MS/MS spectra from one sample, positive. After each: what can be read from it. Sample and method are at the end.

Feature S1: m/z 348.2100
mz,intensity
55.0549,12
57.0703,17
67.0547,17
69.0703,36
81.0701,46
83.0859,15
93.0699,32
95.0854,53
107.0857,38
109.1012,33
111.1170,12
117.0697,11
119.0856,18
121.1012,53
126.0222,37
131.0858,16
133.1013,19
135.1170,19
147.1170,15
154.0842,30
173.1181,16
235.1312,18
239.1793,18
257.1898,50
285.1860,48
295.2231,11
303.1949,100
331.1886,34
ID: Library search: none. Formula: undetermined. Low-mass fragments fit 147.1170 C11H15+, 135.1170 C10H15+, 133.1013 C10H13+, 131.0858 C10H11+, 121.1012 C9H13+, 119.0856 C9H11+, 117.0697 C9H9+, 111.1170 C8H15+, 109.1012 C8H13+, 107.0857 C8H11+, 95.0854 C7H11+, 93.0699 C7H9+, 83.0859 C6H11+, 81.0701 C6H9+, 69.0703 C5H9+, 67.0547 C5H7+, 57.0703 C4H9+, 55.0549 C4H7+. RT 3.9 min.

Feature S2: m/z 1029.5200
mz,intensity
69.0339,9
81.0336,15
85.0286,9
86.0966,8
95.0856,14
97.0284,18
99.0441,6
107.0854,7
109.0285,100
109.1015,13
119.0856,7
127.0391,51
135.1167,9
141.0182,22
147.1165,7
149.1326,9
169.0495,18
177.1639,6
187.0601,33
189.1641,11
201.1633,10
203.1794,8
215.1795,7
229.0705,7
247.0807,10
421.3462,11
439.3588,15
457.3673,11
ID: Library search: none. Formula: undetermined. Low-mass fragments fit 149.1326 C11H17+, 147.1165 C11H15+, 135.1167 C10H15+, 119.0856 C9H11+, 109.1015 C8H13+, 107.0854 C8H11+, 95.0856 C7H11+, 86.0966 C5H12N+, 85.0286 C4H5O2+. RT 3.8 min.

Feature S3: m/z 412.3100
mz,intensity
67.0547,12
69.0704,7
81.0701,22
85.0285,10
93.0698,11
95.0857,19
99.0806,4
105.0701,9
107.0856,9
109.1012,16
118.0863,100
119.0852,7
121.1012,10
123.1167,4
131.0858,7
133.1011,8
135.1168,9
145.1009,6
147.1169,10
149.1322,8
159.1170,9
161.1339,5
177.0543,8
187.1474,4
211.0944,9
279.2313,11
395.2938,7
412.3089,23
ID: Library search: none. Formula: undetermined. Low-mass fragments fit 159.1170 C12H15+, 149.1322 C11H17+, 147.1169 C11H15+, 145.1009 C11H13+, 135.1168 C10H15+, 133.1011 C10H13+, 131.0858 C10H11+, 121.1012 C9H13+, 119.0852 C9H11+, 118.0863 C5H12NO2+, 109.1012 C8H13+, 107.0856 C8H11+, 105.0701 C8H9+, 95.0857 C7H11+, 93.0698 C7H9+, 85.0285 C4H5O2+, 81.0701 C6H9+, 69.0704 C5H9+, 67.0547 C5H7+. RT 4.0 min.

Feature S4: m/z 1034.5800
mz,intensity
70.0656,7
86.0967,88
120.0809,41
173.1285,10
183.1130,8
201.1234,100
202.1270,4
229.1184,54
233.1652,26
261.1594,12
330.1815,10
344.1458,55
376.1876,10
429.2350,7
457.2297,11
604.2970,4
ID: Best ion formula, uncertain: C49H80N9O15+. RT 3.9 min.
Assigned peaks: 70.0656 C4H8N+; 86.0967 C5H12N+; 120.0809 C8H10N+; 173.1285 C8H17N2O2+; 183.1130 C9H15N2O2+; 201.1234 C9H17N2O3+; 233.1652 C14H21N2O+; 261.1594 C15H21N2O2+; 330.1815 C18H24N3O3+

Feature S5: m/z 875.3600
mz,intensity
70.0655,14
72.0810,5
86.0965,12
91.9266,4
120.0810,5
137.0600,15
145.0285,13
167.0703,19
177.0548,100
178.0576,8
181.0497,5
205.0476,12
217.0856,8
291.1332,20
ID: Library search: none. Formula: undetermined. Low-mass fragments fit 120.0810 C8H10N+, 86.0965 C5H12N+, 70.0655 C4H8N+. RT 3.8 min.

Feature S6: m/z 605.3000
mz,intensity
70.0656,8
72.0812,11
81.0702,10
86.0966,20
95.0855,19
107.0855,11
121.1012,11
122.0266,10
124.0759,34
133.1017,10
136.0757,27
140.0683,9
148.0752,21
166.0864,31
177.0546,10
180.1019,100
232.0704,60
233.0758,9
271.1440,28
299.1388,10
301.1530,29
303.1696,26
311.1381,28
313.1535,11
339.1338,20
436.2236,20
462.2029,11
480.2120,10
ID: Best ion formula, uncertain: C33H41N4O7+. RT 3.8 min.
Assigned peaks: 70.0656 C4H8N+; 72.0812 C4H10N+; 81.0702 C6H9+; 86.0966 C5H12N+; 95.0855 C7H11+; 107.0855 C8H11+; 121.1012 C9H13+; 124.0759 C7H10NO+; 133.1017 C10H13+; 136.0757 C8H10NO+; 148.0752 C9H10NO+; 166.0864 C9H12NO2+; 177.0546 C10H9O3+; 180.1019 C10H14NO2+; 232.0704 C11H10N3O3+; 271.1440 C16H19N2O2+; 299.1388 C17H19N2O3+; 303.1696 C17H23N2O3+; 311.1381 C18H19N2O3+; 313.1535 C18H21N2O3+; 339.1338 C19H19N2O4+; 436.2236 C25H30N3O4+; 480.2120 C26H30N3O6+

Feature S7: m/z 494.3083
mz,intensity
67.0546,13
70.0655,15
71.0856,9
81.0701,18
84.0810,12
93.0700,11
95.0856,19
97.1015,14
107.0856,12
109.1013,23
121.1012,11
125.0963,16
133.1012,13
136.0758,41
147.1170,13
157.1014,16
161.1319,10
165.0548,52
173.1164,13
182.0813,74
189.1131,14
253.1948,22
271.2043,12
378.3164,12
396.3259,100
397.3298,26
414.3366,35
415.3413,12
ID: C27H44NO7+; most likely C27H43NO7 as [M+H]+. No structure assigned. This scan alone may not settle the call. RT 3.8 min.
Assigned peaks: 67.0546 C5H7+; 70.0655 C4H8N+; 71.0856 C5H11+; 81.0701 C6H9+; 84.0810 C5H10N+; 93.0700 C7H9+; 95.0856 C7H11+; 97.1015 C7H13+; 107.0856 C8H11+; 109.1013 C8H13+; 121.1012 C9H13+; 125.0963 C8H13O+; 133.1012 C10H13+; 136.0758 C8H10NO+; 147.1170 C11H15+; 157.1014 C12H13+; 161.1319 C12H17+; 165.0548 C9H9O3+; 173.1164 C9H17O3+; 182.0813 C9H12NO3+; 189.1131 C9H17O4+; 253.1948 C19H25+; 271.2043 C19H27O+

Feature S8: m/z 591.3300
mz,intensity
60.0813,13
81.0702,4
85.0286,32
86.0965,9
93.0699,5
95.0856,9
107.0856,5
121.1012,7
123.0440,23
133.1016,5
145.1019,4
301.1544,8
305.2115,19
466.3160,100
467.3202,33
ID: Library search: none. Formula: undetermined. Low-mass fragments fit 121.1012 C9H13+, 95.0856 C7H11+, 86.0965 C5H12N+, 85.0286 C4H5O2+, 60.0813 C3H10N+. RT 4.1 min.

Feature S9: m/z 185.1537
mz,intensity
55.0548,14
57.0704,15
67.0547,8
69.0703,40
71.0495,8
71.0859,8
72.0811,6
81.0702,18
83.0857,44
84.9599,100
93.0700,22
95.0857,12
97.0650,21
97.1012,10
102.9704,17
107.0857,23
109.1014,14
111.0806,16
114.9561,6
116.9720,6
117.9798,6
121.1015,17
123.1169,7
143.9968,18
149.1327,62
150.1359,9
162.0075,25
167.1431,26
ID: Composition C11H21O2+; not identified further. RT 3.9 min.
Assigned peaks: 55.0548 C4H7+; 57.0704 C4H9+; 67.0547 C5H7+; 69.0703 C5H9+; 71.0495 C4H7O+; 71.0859 C5H11+; 81.0702 C6H9+; 83.0857 C6H11+; 93.0700 C7H9+ loss of C4H12O2; 95.0857 C7H11+ loss of C4H10O2; 97.0650 C6H9O+ loss of C5H12O; 97.1012 C7H13+ loss of C4H8O2; 107.0857 C8H11+ loss of C3H10O2; 109.1014 C8H13+ loss of C3H8O2; 111.0806 C7H11O+ loss of C4H10O; 121.1015 C9H13+ loss of C2H8O2; 123.1169 C9H15+ loss of C2H6O2; 149.1327 C11H17+ loss of 2 H2O; 167.1431 C11H19O+ loss of H2O

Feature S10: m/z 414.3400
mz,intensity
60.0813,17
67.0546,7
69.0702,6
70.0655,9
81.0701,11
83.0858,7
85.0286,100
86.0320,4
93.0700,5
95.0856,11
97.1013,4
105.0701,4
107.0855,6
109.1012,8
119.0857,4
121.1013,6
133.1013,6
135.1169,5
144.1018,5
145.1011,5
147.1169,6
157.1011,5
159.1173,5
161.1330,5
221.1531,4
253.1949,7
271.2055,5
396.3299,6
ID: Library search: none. Tentative formulas, best first: C24H48NO2S+ 0.30. Low-mass fragments fit 161.1330 C12H17+, 159.1173 C12H15+, 147.1169 C11H15+, 145.1011 C11H13+, 135.1169 C10H15+, 133.1013 C10H13+, 121.1013 C9H13+, 109.1012 C8H13+, 107.0855 C8H11+, 95.0856 C7H11+, 93.0700 C7H9+, 85.0286 C4H5O2+, 83.0858 C6H11+, 81.0701 C6H9+, 70.0655 C4H8N+, 69.0702 C5H9+, 67.0546 C5H7+, 60.0813 C3H10N+. RT 4.1 min.

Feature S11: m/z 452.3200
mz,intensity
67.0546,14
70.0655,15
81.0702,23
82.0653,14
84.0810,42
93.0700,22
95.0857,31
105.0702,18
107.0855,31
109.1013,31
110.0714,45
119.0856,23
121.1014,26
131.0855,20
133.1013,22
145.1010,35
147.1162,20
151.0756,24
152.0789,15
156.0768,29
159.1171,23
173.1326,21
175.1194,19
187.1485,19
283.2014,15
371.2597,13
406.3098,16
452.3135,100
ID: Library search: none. Tentative formulas, best first: C26H46NO3S+ 0.59; C22H46NO8+ 0.30. The first would be C26H45NO3S as [M+H]+. Assuming C26H46NO3S+: fragment formulas: 371.2597 C21H39O3S+, 187.1485 C14H19+, 173.1326 C13H17+, 159.1171 C12H15+, 151.0756 C9H11O2+, 147.1162 C11H15+, 145.1010 C11H13+, 133.1013 C10H13+, 131.0855 C10H11+, 121.1014 C9H13+, 119.0856 C9H11+, 109.1013 C8H13+, 107.0855 C8H11+, 105.0702 C8H9+, 95.0857 C7H11+, 93.0700 C7H9+, 84.0810 C5H10N+, 82.0653 C5H8N+, 81.0702 C6H9+, 70.0655 C4H8N+, 67.0546 C5H7+. RT 3.7 min.

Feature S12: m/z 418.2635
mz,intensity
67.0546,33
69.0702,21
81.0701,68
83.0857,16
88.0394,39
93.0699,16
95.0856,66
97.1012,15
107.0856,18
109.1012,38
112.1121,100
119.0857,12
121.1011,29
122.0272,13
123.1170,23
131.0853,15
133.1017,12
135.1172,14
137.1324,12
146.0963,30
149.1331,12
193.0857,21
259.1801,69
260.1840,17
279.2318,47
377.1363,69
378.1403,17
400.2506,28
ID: Best ion formula, uncertain: C21H40NO5S+. This scan alone may not settle the call. RT 4.1 min.
Assigned peaks: 67.0546 C5H7+; 69.0702 C5H9+; 81.0701 C6H9+; 83.0857 C6H11+; 88.0394 C3H6NO2+; 93.0699 C7H9+; 95.0856 C7H11+; 97.1012 C7H13+; 107.0856 C8H11+; 109.1012 C8H13+; 112.1121 C7H14N+; 119.0857 C9H11+; 121.1011 C9H13+; 122.0272 C3H8NO2S+; 123.1170 C9H15+; 131.0853 C10H11+; 133.1017 C10H13+; 135.1172 C10H15+; 137.1324 C10H17+; 146.0963 C10H12N+; 149.1331 C11H17+; 193.0857 C11H13O3+; 279.2318 C18H31O2+; 400.2506 C21H38NO4S+ loss of H2O

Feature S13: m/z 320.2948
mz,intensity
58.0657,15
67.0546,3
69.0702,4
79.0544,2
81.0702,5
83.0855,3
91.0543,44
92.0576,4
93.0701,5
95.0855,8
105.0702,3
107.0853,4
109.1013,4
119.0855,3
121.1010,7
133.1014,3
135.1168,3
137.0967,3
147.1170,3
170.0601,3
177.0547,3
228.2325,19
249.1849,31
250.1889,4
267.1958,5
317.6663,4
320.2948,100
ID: Likely benzyl-(12-hydroxydodecyl)-dimethylazanium, C[N+](C)(CCCCCCCCCCCCO)Cc1ccccc1 or a close isomer (C21H38NO, [M]+). RT 3.8 min.
Possible structures for C21H38NO [M]+ (probability): benzyl-(12-hydroxydodecyl)-dimethylazanium, C[N+](C)(CCCCCCCCCCCCO)Cc1ccccc1, p=0.73; not listed, p=0.27
Assigned peaks: 58.0657 C3H8N+; 67.0546 C5H7+; 69.0702 C5H9+; 79.0544 C6H7+; 81.0702 C6H9+; 83.0855 C6H11+; 91.0543 C7H7+; 93.0701 C7H9+; 95.0855 C7H11+; 105.0702 C8H9+; 107.0853 C8H11+; 109.1013 C8H13+; 119.0855 C9H11+; 121.1010 C9H13+; 133.1014 C10H13+; 135.1168 C10H15+; 137.0967 C9H13O+; 147.1170 C11H15+; 228.2325 C14H30NO+ loss of C7H8; 320.2948 C21H38NO+ (precursor)

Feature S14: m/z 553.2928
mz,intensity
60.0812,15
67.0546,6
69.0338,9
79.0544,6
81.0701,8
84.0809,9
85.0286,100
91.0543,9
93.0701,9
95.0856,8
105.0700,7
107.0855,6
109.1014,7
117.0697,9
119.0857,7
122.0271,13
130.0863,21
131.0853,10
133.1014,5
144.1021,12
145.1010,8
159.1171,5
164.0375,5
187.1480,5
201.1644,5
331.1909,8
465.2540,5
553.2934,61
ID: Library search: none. Formula: undetermined. Low-mass fragments fit 145.1010 C11H13+, 133.1014 C10H13+, 131.0853 C10H11+, 119.0857 C9H11+, 117.0697 C9H9+, 109.1014 C8H13+, 107.0855 C8H11+, 105.0700 C8H9+, 95.0856 C7H11+, 93.0701 C7H9+, 91.0543 C7H7+, 85.0286 C4H5O2+, 84.0809 C5H10N+, 81.0701 C6H9+, 79.0544 C6H7+, 67.0546 C5H7+, 60.0812 C3H10N+. RT 4.1 min.

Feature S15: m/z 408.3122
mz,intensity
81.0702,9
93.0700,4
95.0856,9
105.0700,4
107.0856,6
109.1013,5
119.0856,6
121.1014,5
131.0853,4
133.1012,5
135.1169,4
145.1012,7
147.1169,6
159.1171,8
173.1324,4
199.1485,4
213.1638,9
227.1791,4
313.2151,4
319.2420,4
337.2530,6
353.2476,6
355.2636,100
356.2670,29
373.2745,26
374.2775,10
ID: [M+NH4]+ of C24H38O4; a weak lead is 7alpha-hydroxy-3-oxo-5beta-cholan-24-oate, CC(CCC(=O)O)C1CCC2C3C(O)CC4CC(=O)CCC4(C)C3CCC12C or something close to it. RT 3.8 min.
Possible structures for C24H38O4 [M+NH4]+ (probability): Apocholic acid, CC(CCC(=O)O)C1CCC2=C3CCC4CC(O)CCC4(C)C3CC(O)C21C, p=0.30; 7alpha-hydroxy-3-oxo-5beta-cholan-24-oate, CC(CCC(=O)O)C1CCC2C3C(O)CC4CC(=O)CCC4(C)C3CCC12C, p=0.12; not listed, p=0.58
Assigned peaks: 81.0702 C6H9+; 93.0700 C7H9+; 95.0856 C7H11+; 105.0700 C8H9+; 107.0856 C8H11+; 109.1013 C8H13+; 119.0856 C9H11+; 121.1014 C9H13+; 131.0853 C10H11+; 133.1012 C10H13+; 135.1169 C10H15+; 145.1012 C11H13+; 147.1169 C11H15+; 159.1171 C12H15+; 173.1324 C13H17+; 199.1485 C15H19+; 213.1638 C16H21+; 313.2151 C21H29O2+ loss of C3H13NO2; 319.2420 C24H31+ loss of H11NO4; 337.2530 C24H33O+ loss of H9NO3; 355.2636 C24H35O2+ loss of 2 H2O + NH3; 373.2745 C24H37O3+ loss of H2O + NH3

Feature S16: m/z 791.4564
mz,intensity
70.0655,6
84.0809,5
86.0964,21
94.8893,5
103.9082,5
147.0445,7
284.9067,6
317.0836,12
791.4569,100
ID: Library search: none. Formula: undetermined. Low-mass fragments fit 86.0964 C5H12N+, 84.0809 C5H10N+, 70.0655 C4H8N+. RT 4.2 min.

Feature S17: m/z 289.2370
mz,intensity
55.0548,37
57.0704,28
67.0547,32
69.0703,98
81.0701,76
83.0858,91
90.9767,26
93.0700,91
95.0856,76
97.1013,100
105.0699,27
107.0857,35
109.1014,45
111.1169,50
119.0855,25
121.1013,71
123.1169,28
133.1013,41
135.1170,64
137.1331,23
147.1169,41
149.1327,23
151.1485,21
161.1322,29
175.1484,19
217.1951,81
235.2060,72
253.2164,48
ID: C16H33O4+; most likely C16H32O4 as [M+H]+. No structure assigned. RT 3.9 min.
Possible structures for C16H32O4 [M+H]+ (probability): 10,16-dihydroxyhexadecanoic acid, O=C(O)CCCCCCCCC(O)CCCCCCO, p=0.13; 9,16-dihydroxy-palmitic acid, O=C(O)CCCCCCCC(O)CCCCCCCO, p=0.05; 11,16-dihydroxyhexadecanoic acid, O=C(O)CCCCCCCCCC(O)CCCCCO, p=0.03; not listed, p=0.79
Assigned peaks: 55.0548 C4H7+; 57.0704 C4H9+; 67.0547 C5H7+; 69.0703 C5H9+; 81.0701 C6H9+; 83.0858 C6H11+; 93.0700 C7H9+; 95.0856 C7H11+; 97.1013 C7H13+; 105.0699 C8H9+; 107.0857 C8H11+; 109.1014 C8H13+; 111.1169 C8H15+; 119.0855 C9H11+; 121.1013 C9H13+; 123.1169 C9H15+; 133.1013 C10H13+; 135.1170 C10H15+; 137.1331 C10H17+; 147.1169 C11H15+; 149.1327 C11H17+; 151.1485 C11H19+; 175.1484 C13H19+; 217.1951 C16H25+ loss of H8O4; 235.2060 C16H27O+ loss of 3 H2O; 253.2164 C16H29O2+ loss of 2 H2O

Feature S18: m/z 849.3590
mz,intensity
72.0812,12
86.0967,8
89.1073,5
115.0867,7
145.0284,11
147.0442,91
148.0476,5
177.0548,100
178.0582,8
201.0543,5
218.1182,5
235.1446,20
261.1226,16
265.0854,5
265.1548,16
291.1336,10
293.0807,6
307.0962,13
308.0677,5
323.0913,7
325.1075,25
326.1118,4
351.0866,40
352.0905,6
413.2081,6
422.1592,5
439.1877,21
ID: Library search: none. Formula: undetermined. Low-mass fragments fit 115.0867 C5H11N2O+, 89.1073 C4H13N2+, 86.0967 C5H12N+, 72.0812 C4H10N+. RT 3.8 min.

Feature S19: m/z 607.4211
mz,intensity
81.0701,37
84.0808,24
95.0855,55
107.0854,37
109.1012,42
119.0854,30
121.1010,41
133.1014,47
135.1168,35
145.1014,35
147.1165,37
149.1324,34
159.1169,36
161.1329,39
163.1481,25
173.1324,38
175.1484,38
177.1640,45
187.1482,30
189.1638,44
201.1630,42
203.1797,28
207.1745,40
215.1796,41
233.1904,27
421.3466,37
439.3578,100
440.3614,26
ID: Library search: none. Formula: undetermined. Low-mass fragments fit 173.1324 C13H17+, 163.1481 C12H19+, 161.1329 C12H17+, 159.1169 C12H15+, 149.1324 C11H17+, 147.1165 C11H15+, 145.1014 C11H13+, 135.1168 C10H15+, 133.1014 C10H13+, 121.1010 C9H13+, 119.0854 C9H11+, 109.1012 C8H13+, 107.0854 C8H11+, 95.0855 C7H11+, 84.0808 C5H10N+, 81.0701 C6H9+. RT 4.2 min.

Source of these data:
Sample origin: Mus musculus
Mass spectrometer: Q Exactive
Preparation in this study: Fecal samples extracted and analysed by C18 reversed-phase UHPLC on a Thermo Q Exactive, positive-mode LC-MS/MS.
Strain: C57BL/6N
Time: day 4 of sleep disruption
Latitude and longitude as deposited: 42.06 N, 87.67 W
Treatment: control (no sleep disruption)
Material: feces
Method: C18 RP UHPLC, Q Exactive, positive mode
Medium: regular chow diet
Dataset: ONR MouseStudy
MassIVE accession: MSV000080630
